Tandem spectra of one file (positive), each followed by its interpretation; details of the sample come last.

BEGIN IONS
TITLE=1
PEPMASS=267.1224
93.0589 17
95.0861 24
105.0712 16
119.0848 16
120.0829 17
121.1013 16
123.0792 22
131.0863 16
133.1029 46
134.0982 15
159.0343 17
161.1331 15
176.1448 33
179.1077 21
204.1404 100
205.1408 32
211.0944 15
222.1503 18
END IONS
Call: Ion formula probably C14H19O5+. The call may need more than this one scan. tR 188 s.

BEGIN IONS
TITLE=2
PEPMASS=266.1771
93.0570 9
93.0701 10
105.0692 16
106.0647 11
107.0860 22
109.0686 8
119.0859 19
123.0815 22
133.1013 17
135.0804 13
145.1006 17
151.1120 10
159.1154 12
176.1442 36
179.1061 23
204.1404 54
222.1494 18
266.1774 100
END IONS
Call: Ion formula probably C15H24NO3+. The call may need more than this one scan. tR 190 s.
Peak formulas, by exact mass: 93.0701 C7H9+; 105.0692 C8H9+; 106.0647 C7H8N+; 107.0860 C8H11+; 119.0859 C9H11+; 133.1013 C10H13+; 135.0804 C9H11O+; 145.1006 C11H13+; 151.1120 C10H15O+; 159.1154 C12H15+; 176.1442 C12H18N+ (loss of C3H6O3); 179.1061 C11H15O2+ (loss of C4H9NO); 222.1494 C13H20NO2+ (loss of C2H4O); 266.1774 precursor

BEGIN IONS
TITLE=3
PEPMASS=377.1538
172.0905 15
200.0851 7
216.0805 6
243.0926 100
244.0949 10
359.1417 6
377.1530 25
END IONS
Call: Ion formula probably C18H26NaO7+. The call may need more than this one scan. Some main peaks are unassigned, so the spectrum may be mixed. tR 205 s.

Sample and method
Organism or sample type: Homo sapiens
Instrument: maXis
Study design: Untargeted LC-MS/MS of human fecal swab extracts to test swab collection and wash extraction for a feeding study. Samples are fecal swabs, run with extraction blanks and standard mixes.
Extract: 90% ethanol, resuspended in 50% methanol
Material: feces (swab extract)
Method: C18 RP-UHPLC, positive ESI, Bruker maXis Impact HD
Data set: feeding study
